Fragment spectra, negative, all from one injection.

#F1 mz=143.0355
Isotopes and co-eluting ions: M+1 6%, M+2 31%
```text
mz:113.0247 int:100 (C5H5O3-)
mz:143.0357 int:72 (C6H7O4- precursor)
mz:116.0255 int:39
mz:85.0292 int:26 (C4H5O2-)
```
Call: Best ion formula, uncertain: C6H7O4-. Confidence 0.88. RT 17.3 min. Energy setting: 40.

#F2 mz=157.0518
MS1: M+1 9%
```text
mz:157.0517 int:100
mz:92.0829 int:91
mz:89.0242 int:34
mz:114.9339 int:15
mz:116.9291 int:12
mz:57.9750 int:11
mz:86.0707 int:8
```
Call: Composition C8H5N4-; not identified further. A better scan would help confirm this. Some main peaks are unassigned, so the spectrum may be mixed. RT 16.8 min. Energy setting: 40.

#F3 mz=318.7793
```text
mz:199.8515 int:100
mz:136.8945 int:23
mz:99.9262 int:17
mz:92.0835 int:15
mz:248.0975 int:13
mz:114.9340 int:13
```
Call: Likely inorganic or metal-containing ion. Confidence 0.80. RT 16.9 min. Energy setting: 40.

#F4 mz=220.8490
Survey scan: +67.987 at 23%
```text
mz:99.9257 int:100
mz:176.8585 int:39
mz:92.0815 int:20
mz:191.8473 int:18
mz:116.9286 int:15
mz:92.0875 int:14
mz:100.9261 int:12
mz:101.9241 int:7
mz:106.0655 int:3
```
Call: Likely inorganic or metal-containing ion. Confidence 0.80. RT 17.0 min. Energy setting: 40.

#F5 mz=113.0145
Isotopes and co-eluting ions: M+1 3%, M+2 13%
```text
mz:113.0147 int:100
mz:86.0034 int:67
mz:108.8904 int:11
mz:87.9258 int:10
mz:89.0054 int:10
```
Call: Best ion formula, uncertain: C7HN2-. A better scan would help confirm this. Confidence 0.86. RT 17.3 min. Energy setting: 40.

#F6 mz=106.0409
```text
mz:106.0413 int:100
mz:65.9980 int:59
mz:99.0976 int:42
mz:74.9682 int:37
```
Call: Composition C5H4N3-; not identified further. A better scan would help confirm this. The spectrum may be mixed. RT 17.3 min. Energy setting: 40.

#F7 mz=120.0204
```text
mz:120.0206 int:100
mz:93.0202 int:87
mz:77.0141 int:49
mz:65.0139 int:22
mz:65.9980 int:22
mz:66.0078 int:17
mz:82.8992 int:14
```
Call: Composition C5H2N3O-; not identified further. A better scan would help confirm this. The spectrum may be mixed. RT 17.2 min. Energy setting: 40.

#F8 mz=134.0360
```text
mz:134.0361 int:100 (C6H4N3O- precursor)
mz:65.0139 int:99 (C3HN2-)
mz:66.0092 int:44
mz:107.0363 int:38
mz:107.0248 int:34 (C5H3N2O-)
mz:68.9222 int:29
mz:106.0404 int:28 (C5H4N3-)
mz:92.0860 int:24
```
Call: Ion C6H4N3O-, likely [M-H]- of C6H5N3O; structure open. Confidence 0.89. The spectrum may be mixed. RT 17.2 min. Energy setting: 40.
Possible structures for C6H5N3O [M-H]- (probability): 1H-pyrrolo[3,2-d]pyrimidin-4-ol, Oc1nc[nH]c2ccnc1-2, p=20%; 3,4a-dihydropyrrolo[2,3-d]pyrimidin-4-one, O=C1NC=NC2=NC=CC12, p=6%; 3H-imidazo[4,5-b]pyridin-7-ol, Oc1ccnc2[nH]cnc12, p=5%; something else, p=69%

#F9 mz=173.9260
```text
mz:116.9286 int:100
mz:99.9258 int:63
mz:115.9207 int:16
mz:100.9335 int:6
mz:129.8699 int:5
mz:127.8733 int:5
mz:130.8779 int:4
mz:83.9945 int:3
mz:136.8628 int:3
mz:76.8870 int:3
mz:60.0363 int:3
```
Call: Likely inorganic or metal-containing ion. Confidence 0.80. RT 17.0 min. Energy setting: 40.

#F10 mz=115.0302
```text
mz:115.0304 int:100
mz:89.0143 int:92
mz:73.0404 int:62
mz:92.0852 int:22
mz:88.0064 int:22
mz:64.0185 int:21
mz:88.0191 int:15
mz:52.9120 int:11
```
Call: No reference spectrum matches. No confident formula. Losses from the precursor: HCN to 88.0191. RT 17.3 min. Energy setting: 40.

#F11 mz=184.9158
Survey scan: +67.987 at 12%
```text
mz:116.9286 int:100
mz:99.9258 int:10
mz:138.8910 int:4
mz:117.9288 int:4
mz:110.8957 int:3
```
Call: Likely inorganic or metal-containing ion. Confidence 0.80. RT 17.0 min. Energy setting: 40.

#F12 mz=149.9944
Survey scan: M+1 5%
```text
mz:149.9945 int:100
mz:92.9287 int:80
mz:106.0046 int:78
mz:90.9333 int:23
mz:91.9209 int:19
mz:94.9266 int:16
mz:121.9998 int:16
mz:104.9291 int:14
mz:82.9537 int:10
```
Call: Likely inorganic or metal-containing ion. Confidence 0.80. RT 16.8 min. Energy setting: 40.

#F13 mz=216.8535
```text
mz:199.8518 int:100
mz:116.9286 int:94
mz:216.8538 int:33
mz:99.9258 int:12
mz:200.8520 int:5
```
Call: Likely inorganic or metal-containing ion. Confidence 0.80. RT 16.9 min. Energy setting: 40.

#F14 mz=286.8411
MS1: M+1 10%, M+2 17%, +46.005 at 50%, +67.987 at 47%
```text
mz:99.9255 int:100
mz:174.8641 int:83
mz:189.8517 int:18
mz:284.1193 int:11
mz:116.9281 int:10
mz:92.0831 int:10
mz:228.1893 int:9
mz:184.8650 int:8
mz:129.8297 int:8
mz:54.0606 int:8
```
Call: Likely inorganic or metal-containing ion. Confidence 0.80. RT 17.0 min. Energy setting: 40.

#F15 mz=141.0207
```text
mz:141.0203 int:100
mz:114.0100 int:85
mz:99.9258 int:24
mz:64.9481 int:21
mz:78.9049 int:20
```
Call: Best ion formula, uncertain: C7HN4-. Confidence 0.62. RT 17.3 min. Energy setting: 40.
Possible structures for C7H2N4 [M-H]- (probability): prop-1-ene-1,1,3,3-tetracarbonitrile, N#CC(C#N)=CC(C#N)C#N, p=28%; cyclopropane-1,1,2,2-tetracarbonitrile, N#CC1(C#N)CC1(C#N)C#N, p=7%; something else, p=65%

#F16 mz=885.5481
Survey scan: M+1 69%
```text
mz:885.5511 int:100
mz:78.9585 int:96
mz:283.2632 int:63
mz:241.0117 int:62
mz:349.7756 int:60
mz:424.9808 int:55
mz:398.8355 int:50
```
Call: Ion C47H82O13P-, likely [M-H]- of C47H83O13P; structure open. RT 16.9 min. Energy setting: 40.

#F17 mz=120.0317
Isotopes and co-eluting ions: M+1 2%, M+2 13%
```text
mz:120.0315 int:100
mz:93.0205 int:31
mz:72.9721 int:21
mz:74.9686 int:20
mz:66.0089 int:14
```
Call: Ion C4H2N5-, likely [M-H]- of C4H3N5; structure open. A better scan would help confirm this. Confidence 0.88. RT 17.4 min. Energy setting: 40.
Possible structures for C4H3N5 [M-H]- (probability): 2H-triazolo[4,5-d]pyrimidine, c1ncc2n[nH]nc2n1, p=10%; 1H-imidazo[4,5-d]imidazol-5-imine, N=C1N=c2nc[nH]c2=N1, p=3%; 7H-imidazo[4,5-e][1,2,4]triazine, c1nnc2[nH]cnc2n1, p=3%; something else, p=84%

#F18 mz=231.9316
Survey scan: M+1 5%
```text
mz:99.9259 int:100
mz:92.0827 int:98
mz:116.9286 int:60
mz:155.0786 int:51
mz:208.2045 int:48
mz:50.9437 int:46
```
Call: Likely inorganic or metal-containing ion. A better scan would help confirm this. Confidence 0.78. RT 16.9 min. Energy setting: 40.

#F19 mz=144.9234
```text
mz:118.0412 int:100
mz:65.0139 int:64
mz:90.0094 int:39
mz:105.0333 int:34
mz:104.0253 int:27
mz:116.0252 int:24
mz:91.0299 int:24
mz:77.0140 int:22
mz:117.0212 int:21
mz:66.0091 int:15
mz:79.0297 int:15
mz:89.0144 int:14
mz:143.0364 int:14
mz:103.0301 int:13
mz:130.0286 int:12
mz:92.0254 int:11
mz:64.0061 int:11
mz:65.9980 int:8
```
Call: Likely inorganic or metal-containing ion. A better scan would help confirm this. Confidence 0.78. The spectrum may be mixed. RT 17.0 min. Energy setting: 40.

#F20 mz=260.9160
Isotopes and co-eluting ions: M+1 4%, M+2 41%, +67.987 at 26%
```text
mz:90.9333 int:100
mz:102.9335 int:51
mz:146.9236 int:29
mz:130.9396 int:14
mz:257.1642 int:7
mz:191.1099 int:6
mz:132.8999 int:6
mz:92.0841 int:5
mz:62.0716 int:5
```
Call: Likely inorganic or metal-containing ion. Confidence 0.80. RT 16.8 min. Energy setting: 40.

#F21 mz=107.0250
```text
mz:65.9980 int:100 (C3NO-)
mz:64.0061 int:83 (C3N2-•)
mz:65.0139 int:54 (C3HN2-)
mz:107.0253 int:48 (C5H3N2O- precursor)
mz:63.0314 int:23
mz:89.1195 int:20
```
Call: Ion C5H3N2O-, likely [M-H]- of C5H4N2O; structure open. Confidence 0.90. The spectrum may be mixed. RT 17.3 min. Energy setting: 40.

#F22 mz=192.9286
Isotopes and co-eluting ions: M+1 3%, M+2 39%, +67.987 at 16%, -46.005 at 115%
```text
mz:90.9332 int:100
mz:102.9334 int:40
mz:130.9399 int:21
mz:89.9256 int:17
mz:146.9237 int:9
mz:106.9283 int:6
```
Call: Likely inorganic or metal-containing ion. Confidence 0.80. RT 16.8 min. Energy setting: 40.

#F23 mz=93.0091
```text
mz:65.0139 int:100 (C3HN2-)
mz:93.0091 int:31 (C4HN2O- precursor)
mz:65.9979 int:16 (C3NO-)
mz:66.0090 int:11
mz:66.0172 int:7
mz:64.0061 int:4
```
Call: Ion C4HN2O-, likely [M-H]- of C4H2N2O; structure open. A better scan would help confirm this. Confidence 0.90. The spectrum may be mixed. RT 17.2 min. Energy setting: 40.
Possible structures for C4H2N2O [M-H]- (probability): 2-(hydroxymethylidene)propanedinitrile, N#CC(C#N)=CO, p=36%; something else, p=64%

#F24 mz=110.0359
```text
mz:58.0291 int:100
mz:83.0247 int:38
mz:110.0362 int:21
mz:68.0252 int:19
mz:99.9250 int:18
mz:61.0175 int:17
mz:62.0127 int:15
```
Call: Ion C4H4N3O-, likely [M-H]- of C4H5N3O; structure open. The spectrum may be mixed. RT 17.2 min. Energy setting: 40.

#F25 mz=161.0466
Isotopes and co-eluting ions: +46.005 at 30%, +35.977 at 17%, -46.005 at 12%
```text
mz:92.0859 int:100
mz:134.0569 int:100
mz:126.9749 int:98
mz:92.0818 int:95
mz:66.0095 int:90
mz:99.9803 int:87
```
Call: Composition C7H5N4O-; not identified further. A better scan would help confirm this. Some main peaks are unassigned, so the spectrum may be mixed. RT 17.1 min. Energy setting: 40.

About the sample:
Species: Canis lupus familiaris
MS platform: Thermo Q Exactive Orbitrap
Material: serum
Sample: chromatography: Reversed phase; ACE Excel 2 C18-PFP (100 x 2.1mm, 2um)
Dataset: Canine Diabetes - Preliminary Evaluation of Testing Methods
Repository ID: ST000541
